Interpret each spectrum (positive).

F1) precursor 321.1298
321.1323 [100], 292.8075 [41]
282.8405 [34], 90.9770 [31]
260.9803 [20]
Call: Ion formula probably C15H22NaO6+. This scan alone may not settle the call. Some main peaks are unassigned, so the spectrum may be mixed. tR 100 s.

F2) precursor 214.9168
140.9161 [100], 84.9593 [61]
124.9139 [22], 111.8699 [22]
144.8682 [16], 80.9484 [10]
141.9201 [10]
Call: Reads as inorganic or metal-containing ion. Estimated probability 0.80. tR 177 s.

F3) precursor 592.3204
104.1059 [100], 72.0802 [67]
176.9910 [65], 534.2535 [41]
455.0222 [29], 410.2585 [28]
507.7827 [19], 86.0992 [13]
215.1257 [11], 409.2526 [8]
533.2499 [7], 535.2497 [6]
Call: Low-mass fragments fit 104.1059 C5H14NO+, 72.0802 C4H10N+. Commonly read as 104.1059 (choline), though other structures fit. tR 205 s.

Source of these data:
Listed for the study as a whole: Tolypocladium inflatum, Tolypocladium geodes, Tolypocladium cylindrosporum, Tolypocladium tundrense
Mass spectrometer: 6545 Q-TOF LC/MS
Preparation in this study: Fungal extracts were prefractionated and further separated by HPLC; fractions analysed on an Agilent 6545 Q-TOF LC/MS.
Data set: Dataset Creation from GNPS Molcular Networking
